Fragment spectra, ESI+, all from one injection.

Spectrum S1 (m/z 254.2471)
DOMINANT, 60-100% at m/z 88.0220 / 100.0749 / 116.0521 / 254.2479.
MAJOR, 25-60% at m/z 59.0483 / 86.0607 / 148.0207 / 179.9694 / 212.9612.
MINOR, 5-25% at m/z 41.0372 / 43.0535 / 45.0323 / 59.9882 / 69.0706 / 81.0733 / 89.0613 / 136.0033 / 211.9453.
Best ion formula, uncertain: C16H32NO+. RT = 0.6 min

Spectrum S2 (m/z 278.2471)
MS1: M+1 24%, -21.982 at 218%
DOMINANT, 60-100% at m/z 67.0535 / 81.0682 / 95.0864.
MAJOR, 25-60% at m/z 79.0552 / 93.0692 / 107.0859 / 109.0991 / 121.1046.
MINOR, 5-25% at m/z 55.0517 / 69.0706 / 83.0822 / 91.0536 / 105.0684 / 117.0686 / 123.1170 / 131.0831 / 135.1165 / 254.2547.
Ion formula C18H32NO+; adduct and structure open. (p = 0.98). RT = 0.6 min.
Peak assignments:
67.0535 = C5H7+
69.0706 = C5H9+
79.0552 = C6H7+
91.0536 = C7H7+
93.0692 = C7H9+
95.0864 = C7H11+
105.0684 = C8H9+
107.0859 = C8H11+
117.0686 = C9H9+
123.1170 = C9H15+
135.1165 = C10H15+

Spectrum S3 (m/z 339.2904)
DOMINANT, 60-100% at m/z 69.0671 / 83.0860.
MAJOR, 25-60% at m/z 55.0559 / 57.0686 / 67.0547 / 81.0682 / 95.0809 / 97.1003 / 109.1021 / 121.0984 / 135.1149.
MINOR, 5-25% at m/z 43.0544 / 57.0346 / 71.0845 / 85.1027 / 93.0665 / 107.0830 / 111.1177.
Ion formula C21H39O3+; adduct and structure open. A better scan would help confirm this. RT = 0.6 min

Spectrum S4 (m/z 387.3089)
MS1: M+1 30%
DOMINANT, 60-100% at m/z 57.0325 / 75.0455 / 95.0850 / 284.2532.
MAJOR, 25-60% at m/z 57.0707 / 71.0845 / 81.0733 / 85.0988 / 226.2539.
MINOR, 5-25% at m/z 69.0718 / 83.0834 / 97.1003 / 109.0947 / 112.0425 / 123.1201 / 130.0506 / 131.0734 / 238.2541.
Fragments with one fitting formula: 97.1003 C7H13+, 71.0845 C5H11+, 57.0707 C4H9+, 57.0325 C3H5O+. RT = 0.6 min

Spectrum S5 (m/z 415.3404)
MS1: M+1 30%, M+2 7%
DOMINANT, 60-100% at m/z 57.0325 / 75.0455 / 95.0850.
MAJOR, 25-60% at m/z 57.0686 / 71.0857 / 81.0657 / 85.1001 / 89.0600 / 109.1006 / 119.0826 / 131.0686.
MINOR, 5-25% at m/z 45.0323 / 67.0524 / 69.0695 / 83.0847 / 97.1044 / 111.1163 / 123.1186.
Ion formula C24H47O5+; adduct and structure open. (p = 0.99). RT = 0.6 min.
Peak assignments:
45.0323 = C2H5O+
57.0325 = C3H5O+
57.0686 = C4H9+
69.0695 = C5H9+
71.0857 = C5H11+
83.0847 = C6H11+
85.1001 = C6H13+
95.0850 = C7H11+
109.1006 = C8H13+
111.1163 = C8H15+
131.0686 = C6H11O3+

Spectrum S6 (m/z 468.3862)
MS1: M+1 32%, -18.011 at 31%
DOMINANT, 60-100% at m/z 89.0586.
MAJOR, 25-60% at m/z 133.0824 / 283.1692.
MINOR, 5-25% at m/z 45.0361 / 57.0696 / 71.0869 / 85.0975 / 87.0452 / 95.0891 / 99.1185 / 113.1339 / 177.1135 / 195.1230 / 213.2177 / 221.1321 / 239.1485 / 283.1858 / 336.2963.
Best ion formula, uncertain: C24H54NO7+. This spectrum alone may not be enough to confirm it. RT = 0.6 min

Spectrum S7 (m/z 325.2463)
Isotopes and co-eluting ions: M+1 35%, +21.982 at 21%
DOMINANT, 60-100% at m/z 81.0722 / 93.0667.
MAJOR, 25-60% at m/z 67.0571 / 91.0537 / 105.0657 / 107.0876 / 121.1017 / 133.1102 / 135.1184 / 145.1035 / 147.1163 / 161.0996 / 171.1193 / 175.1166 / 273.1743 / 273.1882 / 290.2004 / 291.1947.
Fragments with one fitting formula: 121.1017 C9H13+. RT = 0.6 min

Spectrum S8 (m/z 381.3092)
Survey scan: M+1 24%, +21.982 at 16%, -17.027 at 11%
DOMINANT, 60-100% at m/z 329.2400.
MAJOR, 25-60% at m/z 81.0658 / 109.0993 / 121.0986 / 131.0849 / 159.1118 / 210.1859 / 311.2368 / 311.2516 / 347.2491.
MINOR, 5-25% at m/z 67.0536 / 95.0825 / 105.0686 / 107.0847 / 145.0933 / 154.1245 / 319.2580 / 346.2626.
Best ion formula, uncertain: C22H41N2O3+. This spectrum alone may not be enough to confirm it. RT = 0.6 min

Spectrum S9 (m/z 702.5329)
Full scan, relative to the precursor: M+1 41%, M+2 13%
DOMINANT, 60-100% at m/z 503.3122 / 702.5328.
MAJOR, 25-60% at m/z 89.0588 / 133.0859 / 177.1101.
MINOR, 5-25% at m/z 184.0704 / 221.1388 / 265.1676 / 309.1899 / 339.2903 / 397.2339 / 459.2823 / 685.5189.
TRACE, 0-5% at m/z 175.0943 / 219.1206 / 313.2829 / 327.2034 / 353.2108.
Best ion formula, uncertain: C35H76NO12+. RT = 0.6 min

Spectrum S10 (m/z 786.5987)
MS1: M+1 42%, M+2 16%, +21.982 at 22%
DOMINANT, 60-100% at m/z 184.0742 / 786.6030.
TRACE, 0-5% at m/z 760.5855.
Best ion formula, uncertain: C44H85NO8P+. (p = 0.81). RT = 0.6 min.
Peak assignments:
760.5855 = C42H83NO8P+
786.6030 = C44H85NO8P+ (precursor)

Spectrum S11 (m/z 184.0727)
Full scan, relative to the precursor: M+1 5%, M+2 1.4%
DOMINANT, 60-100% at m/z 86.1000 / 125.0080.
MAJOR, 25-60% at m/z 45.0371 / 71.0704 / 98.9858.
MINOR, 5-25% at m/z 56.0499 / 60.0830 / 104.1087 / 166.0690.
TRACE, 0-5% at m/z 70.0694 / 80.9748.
Ion formula C5H15NO4P+; adduct and structure open. Possibly formed in the source. Some main peaks are unassigned, so the spectrum may be mixed. RT = 0.6 min

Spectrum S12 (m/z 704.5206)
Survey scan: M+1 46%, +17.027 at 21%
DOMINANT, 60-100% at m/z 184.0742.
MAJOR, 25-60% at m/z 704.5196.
Ion C38H75NO8P+, likely [M+H]+ of C38H74NO8P; structure open. (p = 0.84). RT = 0.6 min

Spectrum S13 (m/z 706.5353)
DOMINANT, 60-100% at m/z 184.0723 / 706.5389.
Likely the lipid PC 30:0 (C38H76NO8P, [M+H]+). A better scan would help confirm this. (p = 0.84). RT = 0.6 min.
Peak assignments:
184.0723 = C5H15NO4P+
706.5389 = C38H77NO8P+ (precursor)

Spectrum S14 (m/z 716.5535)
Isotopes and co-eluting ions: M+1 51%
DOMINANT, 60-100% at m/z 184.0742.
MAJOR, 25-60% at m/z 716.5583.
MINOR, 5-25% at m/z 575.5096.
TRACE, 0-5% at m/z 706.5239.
Likely the lipid PC O-32:2 (C40H78NO7P, [M+H]+). (p = 0.81). RT = 0.6 min

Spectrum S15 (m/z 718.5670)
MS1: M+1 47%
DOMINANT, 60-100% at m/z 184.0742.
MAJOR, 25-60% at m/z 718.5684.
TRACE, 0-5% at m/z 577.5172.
Likely the lipid PC O-32:1 (C40H80NO7P, [M+H]+). (p = 0.72). RT = 0.6 min.
Peak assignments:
577.5172 = C37H69O4+
718.5684 = C40H81NO7P+ (precursor)

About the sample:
Organism: Homo sapiens
Mass spectrometer: ABI Sciex 6600 TripleTOF
Run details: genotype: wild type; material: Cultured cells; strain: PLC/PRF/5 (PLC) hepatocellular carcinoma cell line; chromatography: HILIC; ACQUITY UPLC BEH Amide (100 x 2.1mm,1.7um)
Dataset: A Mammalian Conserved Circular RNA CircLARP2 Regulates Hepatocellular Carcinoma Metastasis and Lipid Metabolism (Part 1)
